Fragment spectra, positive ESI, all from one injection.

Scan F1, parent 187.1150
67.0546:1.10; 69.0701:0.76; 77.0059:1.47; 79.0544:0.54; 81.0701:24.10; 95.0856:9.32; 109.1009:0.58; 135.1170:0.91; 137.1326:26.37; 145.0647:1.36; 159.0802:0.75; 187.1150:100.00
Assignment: Likely formula C10H18OS ([M+H]+, ion C10H19OS+). (p = 0.85). tR 205 s.
Possible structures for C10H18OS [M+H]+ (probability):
- 1,7,7-trimethyl-2-sulfanyloxybicyclo[2.2.1]heptane, CC1(C)C2CCC1(C)C(OS)C2: 9%
- 2-hydroxysulfanyl-1,7,7-trimethylbicyclo[2.2.1]heptane, CC1(C)C2CCC1(C)C(SO)C2: 9%
- not listed: 82%
Peaks:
- m/z 187.1150 C10H19OS+ precursor
- m/z 137.1326 C10H17+ loss of H2OS
- m/z 95.0856 C7H11+ loss of C3H8OS
- m/z 81.0701 C6H9+
- m/z 77.0059 C2H5OS+
- m/z 67.0546 C5H7+

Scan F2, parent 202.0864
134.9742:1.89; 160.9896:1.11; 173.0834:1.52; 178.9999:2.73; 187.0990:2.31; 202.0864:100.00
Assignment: Tentative composition C12H12NO2+. Another ion of the same compound would help confirm this. tR 205 s.

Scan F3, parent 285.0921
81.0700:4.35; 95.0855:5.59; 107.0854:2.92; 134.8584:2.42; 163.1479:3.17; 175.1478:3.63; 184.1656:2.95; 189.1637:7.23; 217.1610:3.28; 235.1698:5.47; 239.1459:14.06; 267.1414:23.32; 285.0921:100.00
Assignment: Tentative composition C15H18NaO2S+. Another ion of the same compound would help confirm this. tR 210 s.

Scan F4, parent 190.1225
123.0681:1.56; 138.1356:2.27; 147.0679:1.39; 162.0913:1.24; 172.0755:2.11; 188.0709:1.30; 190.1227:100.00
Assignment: Composition C12H16NO+; not identified further. A better scan would help confirm this. tR 212 s.

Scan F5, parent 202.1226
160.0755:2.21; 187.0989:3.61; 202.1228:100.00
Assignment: Tentative composition C13H16NO+. Another ion of the same compound would help confirm this. (p = 0.73). tR 214 s.
Peaks:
- m/z 202.1228 C13H16NO+ precursor
- m/z 187.0989 C12H13NO+•
- m/z 160.0755 C10H10NO+ loss of C3H6

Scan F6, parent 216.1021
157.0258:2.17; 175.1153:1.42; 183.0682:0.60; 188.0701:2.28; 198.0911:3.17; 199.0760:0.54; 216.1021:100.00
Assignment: Likely formula C13H13NO2 ([M+H]+, ion C13H14NO2+). (p = 0.75). tR 215 s.
Peaks:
- m/z 216.1021 C13H14NO2+ precursor
- m/z 199.0760 C13H11O2+ loss of NH3
- m/z 198.0911 C13H12NO+ loss of H2O
- m/z 188.0701 C11H10NO2+ loss of C2H4
- m/z 183.0682 C12H9NO+•

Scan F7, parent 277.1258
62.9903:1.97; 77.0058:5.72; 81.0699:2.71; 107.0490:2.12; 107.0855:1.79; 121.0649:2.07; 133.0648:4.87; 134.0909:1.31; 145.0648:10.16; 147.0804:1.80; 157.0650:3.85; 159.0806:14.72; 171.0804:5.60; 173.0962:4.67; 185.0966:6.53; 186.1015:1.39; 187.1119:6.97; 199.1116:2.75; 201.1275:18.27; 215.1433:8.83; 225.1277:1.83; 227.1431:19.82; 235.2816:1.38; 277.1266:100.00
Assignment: Tentative composition C16H21O2S+. (p = 0.52). tR 218 s.
Peaks:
- m/z 277.1266 C16H21O2S+ precursor
- m/z 227.1431 C16H19O+ loss of H2OS
- m/z 225.1277 C16H17O+ loss of H4OS
- m/z 215.1433 C15H19O+ loss of CH2OS
- m/z 201.1275 C14H17O+ loss of C2H4OS
- m/z 199.1116 C14H15O+ loss of C2H6OS
- m/z 187.1119 C13H15O+ loss of C3H6OS
- m/z 185.0966 C13H13O+ loss of C3H8OS
- m/z 173.0962 C12H13O+
- m/z 171.0804 C12H11O+
- m/z 159.0806 C11H11O+
- m/z 157.0650 C11H9O+
- m/z 147.0804 C10H11O+
- m/z 145.0648 C10H9O+
- m/z 133.0648 C9H9O+
- m/z 121.0649 C8H9O+
- m/z 107.0855 C8H11+
- m/z 107.0490 C7H7O+
- m/z 81.0699 C6H9+
- m/z 77.0058 C2H5OS+
- m/z 62.9903 CH3OS+

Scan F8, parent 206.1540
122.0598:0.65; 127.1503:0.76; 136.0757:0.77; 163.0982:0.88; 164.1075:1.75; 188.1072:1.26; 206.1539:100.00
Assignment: Likely formula C13H19NO ([M+H]+, ion C13H20NO+). (p = 0.90). tR 219 s.
Peaks:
- m/z 206.1539 C13H20NO+ precursor
- m/z 164.1075 C10H14NO+ loss of C3H6
- m/z 136.0757 C8H10NO+ loss of C5H10
- m/z 122.0598 C7H8NO+ loss of C6H12

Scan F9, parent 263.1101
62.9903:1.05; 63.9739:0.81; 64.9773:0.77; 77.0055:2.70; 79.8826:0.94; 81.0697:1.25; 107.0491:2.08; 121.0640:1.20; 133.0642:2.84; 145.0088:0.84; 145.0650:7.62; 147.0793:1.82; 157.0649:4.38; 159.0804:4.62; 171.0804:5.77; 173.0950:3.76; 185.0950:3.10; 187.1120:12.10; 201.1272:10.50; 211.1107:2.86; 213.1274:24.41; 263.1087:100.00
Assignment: Tentative formulas, best first: C15H19O2S+ (68% of fragment height). If C15H19O2S+: assigned ions: 213.1274 C15H17O+, 201.1272 C14H17O+, 187.1120 C13H15O+, 171.0804 C12H11O+, 159.0804 C11H11O+, 157.0649 C11H9O+, 145.0650 C10H9O+, 133.0642 C9H9O+, 121.0640 C8H9O+, 107.0491 C7H7O+, 81.0697 C6H9+, 77.0055 C2H5OS+, 62.9903 CH3OS+. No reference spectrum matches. tR 220 s.

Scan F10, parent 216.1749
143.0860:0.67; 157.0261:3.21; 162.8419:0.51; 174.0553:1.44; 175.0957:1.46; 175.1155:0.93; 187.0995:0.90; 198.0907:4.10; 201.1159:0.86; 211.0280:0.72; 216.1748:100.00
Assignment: Tentative composition C15H22N+. Another ion of the same compound would help confirm this. tR 223 s.

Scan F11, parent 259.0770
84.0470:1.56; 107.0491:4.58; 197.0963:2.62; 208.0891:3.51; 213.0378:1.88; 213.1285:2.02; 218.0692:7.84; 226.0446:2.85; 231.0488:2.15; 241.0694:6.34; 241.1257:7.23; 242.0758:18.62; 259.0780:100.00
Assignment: Tentative composition C13H16NaO2S+. Another ion of the same compound would help confirm this. tR 224 s.

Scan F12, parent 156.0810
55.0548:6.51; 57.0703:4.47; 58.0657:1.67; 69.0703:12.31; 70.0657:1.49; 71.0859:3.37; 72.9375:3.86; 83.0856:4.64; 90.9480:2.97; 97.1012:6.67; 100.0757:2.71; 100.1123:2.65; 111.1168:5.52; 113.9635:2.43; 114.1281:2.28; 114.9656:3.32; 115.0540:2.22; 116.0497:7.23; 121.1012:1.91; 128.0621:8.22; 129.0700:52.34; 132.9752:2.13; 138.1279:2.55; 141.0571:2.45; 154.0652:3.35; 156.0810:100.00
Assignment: Tentative composition C11H10N+. (p = 0.76). tR 224 s.
Possible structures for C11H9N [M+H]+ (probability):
- cyclodecapentaenecarbonitrile, N#Cc1ccccccccc1: 11%
- not listed: 89%
Peaks:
- m/z 156.0810 C11H10N+ precursor
- m/z 129.0700 C10H9+ loss of HCN
- m/z 128.0621 C10H8+•
- m/z 116.0497 C8H6N+ loss of C3H4
- m/z 115.0540 C9H7+ loss of C2H3N

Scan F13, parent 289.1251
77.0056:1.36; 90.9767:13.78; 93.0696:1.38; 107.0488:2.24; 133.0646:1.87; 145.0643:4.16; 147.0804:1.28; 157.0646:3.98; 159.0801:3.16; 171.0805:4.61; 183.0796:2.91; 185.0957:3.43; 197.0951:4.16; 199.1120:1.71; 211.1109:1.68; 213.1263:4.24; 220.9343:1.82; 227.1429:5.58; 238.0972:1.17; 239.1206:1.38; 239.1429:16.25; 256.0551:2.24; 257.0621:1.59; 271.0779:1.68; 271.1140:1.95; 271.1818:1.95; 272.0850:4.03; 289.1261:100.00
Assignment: Neutral losses: H2O to 271.1140. Low-mass fragments fit 157.0646 C11H9O+, 133.0646 C9H9O+, 107.0488 C7H7O+, 93.0696 C7H9+. No formula scored well. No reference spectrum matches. tR 227 s.

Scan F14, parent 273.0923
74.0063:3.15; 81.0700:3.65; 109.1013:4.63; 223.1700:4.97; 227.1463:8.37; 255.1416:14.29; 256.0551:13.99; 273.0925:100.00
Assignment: Low-mass fragments fit 109.1013 C8H13+, 81.0700 C6H9+. No formula scored well. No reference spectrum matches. tR 228 s.

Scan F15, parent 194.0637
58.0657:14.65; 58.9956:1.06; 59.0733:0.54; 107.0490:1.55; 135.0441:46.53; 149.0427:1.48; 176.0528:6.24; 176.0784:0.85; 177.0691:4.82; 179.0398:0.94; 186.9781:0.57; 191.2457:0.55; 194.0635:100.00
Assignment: Neutral losses: H2O to 176.0528. No formula scored well. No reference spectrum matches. tR 229 s.

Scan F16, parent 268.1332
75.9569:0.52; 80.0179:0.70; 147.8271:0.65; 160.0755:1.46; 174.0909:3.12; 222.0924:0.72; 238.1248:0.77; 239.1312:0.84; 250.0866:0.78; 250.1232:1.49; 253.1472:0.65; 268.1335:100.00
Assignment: Tentative composition C17H18NO2+. (p = 0.86). tR 231 s.
Possible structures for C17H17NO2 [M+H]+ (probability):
- CN(C)c1ccc(C=CC(=O)c2ccc(O)cc2)cc1: 12%
- CCn1c(-c2ccc(O)cc2)c(C)c2cc(O)ccc21: 5%
- CN(O)C1=Cc2cccc(Oc3ccccc3)c2CC1: 3%
- not listed: 80%
Peaks:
- m/z 268.1335 C17H18NO2+ precursor
- m/z 250.1232 C17H16NO+ loss of H2O
- m/z 239.1312 C16H17NO+•
- m/z 222.0924 C15H12NO+ loss of C2H6O
- m/z 174.0909 C11H12NO+ loss of C6H6O
- m/z 160.0755 C10H10NO+

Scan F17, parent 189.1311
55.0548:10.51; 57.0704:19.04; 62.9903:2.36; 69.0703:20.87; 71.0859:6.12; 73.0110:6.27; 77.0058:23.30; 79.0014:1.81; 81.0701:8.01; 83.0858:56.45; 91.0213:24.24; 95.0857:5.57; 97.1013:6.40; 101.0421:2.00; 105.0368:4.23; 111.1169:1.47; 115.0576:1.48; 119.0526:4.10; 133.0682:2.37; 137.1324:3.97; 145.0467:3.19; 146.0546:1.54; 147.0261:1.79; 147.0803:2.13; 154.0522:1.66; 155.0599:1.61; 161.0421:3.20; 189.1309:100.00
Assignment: Likely formula C10H20OS ([M+H]+, ion C10H21OS+). (p = 0.89). tR 234 s.
Peaks:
- m/z 189.1309 C10H21OS+ precursor
- m/z 137.1324 C10H17+ loss of H4OS
- m/z 133.0682 C6H13OS+ loss of C4H8
- m/z 119.0526 C5H11OS+ loss of C5H10
- m/z 105.0368 C4H9OS+ loss of C6H12
- m/z 97.1013 C7H13+ loss of C3H8OS
- m/z 95.0857 C7H11+ loss of C3H10OS
- m/z 91.0213 C3H7OS+ loss of C7H14
- m/z 83.0858 C6H11+
- m/z 81.0701 C6H9+
- m/z 77.0058 C2H5OS+
- m/z 73.0110 C3H5S+
- m/z 71.0859 C5H11+
- m/z 69.0703 C5H9+
- m/z 62.9903 CH3OS+
- m/z 57.0704 C4H9+
- m/z 55.0548 C4H7+

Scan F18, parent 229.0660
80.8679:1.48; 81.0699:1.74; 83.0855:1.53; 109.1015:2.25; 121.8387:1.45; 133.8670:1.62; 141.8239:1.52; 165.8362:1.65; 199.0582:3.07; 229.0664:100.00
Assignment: Composition C12H14NaOS+; not identified further. Another ion of the same compound would help confirm this. tR 234 s.

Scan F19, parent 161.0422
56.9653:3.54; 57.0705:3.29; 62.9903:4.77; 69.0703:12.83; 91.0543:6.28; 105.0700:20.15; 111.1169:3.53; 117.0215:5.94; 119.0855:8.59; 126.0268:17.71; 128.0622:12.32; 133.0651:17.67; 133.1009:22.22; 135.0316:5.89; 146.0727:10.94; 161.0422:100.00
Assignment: Tentative composition C10H9S+. Possibly formed in the source. tR 235 s.

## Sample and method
Source given for the study: environmental samples
Mass spectrometer: Q Exactive
Method: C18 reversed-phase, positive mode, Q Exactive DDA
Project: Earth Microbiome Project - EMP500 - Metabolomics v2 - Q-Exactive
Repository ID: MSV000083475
